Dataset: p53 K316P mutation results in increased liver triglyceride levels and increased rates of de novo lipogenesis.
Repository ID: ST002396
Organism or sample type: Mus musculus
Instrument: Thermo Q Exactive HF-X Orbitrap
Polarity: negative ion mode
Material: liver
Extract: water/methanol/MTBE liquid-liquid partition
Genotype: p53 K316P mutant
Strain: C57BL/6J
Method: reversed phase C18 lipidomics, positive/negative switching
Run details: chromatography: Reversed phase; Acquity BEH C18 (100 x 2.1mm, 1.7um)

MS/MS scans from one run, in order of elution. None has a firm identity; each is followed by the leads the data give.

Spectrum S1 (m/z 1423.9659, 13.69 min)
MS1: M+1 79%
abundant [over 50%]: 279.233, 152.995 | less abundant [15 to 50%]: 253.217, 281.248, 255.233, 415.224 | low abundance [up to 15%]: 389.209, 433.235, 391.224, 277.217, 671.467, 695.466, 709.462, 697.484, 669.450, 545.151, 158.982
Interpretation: Best ion formula, uncertain: C79H141O17P2-. This scan alone may not settle the call.

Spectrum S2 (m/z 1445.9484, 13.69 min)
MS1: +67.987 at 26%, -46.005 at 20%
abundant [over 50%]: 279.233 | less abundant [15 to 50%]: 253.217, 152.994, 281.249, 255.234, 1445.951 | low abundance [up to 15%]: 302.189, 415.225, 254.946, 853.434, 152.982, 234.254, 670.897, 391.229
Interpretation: Best ion formula, uncertain: C81H139O17P2-. This scan alone may not settle the call. (p = 0.70).
Peaks:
  m/z 255.234 C16H31O2-
  m/z 279.233 C18H31O2-
  m/z 281.249 C18H33O2-
  m/z 302.189 C19H26O3-•
  m/z 391.229 C26H31O3-
  m/z 1445.951 C81H139O17P2- precursor

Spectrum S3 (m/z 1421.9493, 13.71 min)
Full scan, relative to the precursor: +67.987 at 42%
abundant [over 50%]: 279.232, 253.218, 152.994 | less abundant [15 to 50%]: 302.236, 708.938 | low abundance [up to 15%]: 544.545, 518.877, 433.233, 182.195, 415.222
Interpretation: Best ion formula, uncertain: C79H139O17P2-. This scan alone may not settle the call.

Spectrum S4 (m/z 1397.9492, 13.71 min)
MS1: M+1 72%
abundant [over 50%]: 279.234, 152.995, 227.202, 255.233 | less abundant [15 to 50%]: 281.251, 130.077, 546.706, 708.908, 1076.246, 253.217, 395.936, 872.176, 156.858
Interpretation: Likely formula C77H140O17P2 ([M-H]-, ion C77H139O17P2-).

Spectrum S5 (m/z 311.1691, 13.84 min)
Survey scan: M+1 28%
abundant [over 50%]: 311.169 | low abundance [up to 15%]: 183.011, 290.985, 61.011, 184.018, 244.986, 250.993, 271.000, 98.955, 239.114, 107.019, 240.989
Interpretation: Composition C17H27O3S-; not identified further.

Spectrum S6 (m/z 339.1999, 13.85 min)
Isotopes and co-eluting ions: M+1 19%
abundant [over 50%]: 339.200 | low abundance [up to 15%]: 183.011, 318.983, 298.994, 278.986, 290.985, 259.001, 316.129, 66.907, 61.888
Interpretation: Likely formula C19H32O3S ([M-H]-, ion C19H31O3S-).

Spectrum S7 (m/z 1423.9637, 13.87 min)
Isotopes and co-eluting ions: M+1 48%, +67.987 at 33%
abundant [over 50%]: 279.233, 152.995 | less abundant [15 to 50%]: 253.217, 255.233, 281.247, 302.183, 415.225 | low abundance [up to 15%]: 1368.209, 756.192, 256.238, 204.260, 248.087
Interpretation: Likely formula C79H142O17P2 ([M-H]-, ion C79H141O17P2-).

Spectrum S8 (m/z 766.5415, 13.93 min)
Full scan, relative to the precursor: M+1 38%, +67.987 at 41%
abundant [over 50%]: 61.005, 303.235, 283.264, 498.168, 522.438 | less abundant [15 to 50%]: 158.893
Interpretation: Best ion formula, uncertain: C43H77NO8P-. Class: Glycerophospholipids. (p = 0.82).
Peaks:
  m/z 283.264 C18H35O2-
  m/z 303.235 C20H31O2-

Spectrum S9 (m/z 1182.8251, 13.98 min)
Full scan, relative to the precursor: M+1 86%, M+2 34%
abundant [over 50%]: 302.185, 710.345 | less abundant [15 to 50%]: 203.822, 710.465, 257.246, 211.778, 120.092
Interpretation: Best ion formula, uncertain: C62H108N11O11-. Another ion of the same compound would help confirm this. (p = 0.58).
Peaks:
  m/z 257.246 C12H29N6-
  m/z 710.345 C36H48N5O10-

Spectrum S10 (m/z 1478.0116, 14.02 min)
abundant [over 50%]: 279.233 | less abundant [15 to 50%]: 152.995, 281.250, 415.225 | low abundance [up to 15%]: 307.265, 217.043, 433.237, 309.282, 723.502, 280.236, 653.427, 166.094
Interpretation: Best ion formula, uncertain: C83H145O17P2-. What was isolated is the M+2 isotope of that ion. (p = 0.64)

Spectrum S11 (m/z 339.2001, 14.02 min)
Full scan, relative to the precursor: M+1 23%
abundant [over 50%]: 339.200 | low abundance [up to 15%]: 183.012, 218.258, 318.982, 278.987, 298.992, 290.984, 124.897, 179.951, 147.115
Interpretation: Likely formula C19H32O3S ([M-H]-, ion C19H31O3S-).

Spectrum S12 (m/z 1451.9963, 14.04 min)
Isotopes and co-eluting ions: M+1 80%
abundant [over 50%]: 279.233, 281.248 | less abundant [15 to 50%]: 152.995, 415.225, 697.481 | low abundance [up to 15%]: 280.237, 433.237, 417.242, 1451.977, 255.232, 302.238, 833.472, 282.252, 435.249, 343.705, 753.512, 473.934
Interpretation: Best ion formula, uncertain: C81H145O17P2-.

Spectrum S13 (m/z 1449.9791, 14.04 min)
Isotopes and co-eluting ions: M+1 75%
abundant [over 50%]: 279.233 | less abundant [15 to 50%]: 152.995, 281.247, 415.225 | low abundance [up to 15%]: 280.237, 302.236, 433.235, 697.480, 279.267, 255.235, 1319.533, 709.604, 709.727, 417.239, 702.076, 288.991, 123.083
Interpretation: Likely formula C81H144O17P2 ([M-H]-, ion C81H143O17P2-). Class: Glycerophospholipids. This scan alone may not settle the call. (p = 0.72).
Peaks:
  m/z 255.235 C16H31O2-
  m/z 279.233 C18H31O2-

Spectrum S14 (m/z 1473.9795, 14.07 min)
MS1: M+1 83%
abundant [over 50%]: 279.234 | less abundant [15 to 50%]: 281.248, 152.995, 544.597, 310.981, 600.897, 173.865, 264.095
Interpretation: Best ion formula, uncertain: C81H144NaO17P2-. Class: Glycerophospholipids. Another ion of the same compound would help confirm this. (p = 0.72).
Peaks:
  m/z 152.995 CH7NaO5P-
  m/z 264.095 C21H12-•
  m/z 279.234 C18H31O2-
  m/z 281.248 C16H34NaO2-

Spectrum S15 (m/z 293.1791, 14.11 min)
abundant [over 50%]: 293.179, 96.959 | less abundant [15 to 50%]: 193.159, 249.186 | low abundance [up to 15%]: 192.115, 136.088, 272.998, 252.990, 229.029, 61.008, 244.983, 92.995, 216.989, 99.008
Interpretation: Likely formula C14H30O4S ([M-H]-, ion C14H29O4S-).

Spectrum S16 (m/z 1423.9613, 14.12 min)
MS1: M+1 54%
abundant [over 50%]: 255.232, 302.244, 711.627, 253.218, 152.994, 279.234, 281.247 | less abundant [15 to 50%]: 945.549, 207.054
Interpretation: Best ion formula, uncertain: C79H141O17P2-. This scan alone may not settle the call.
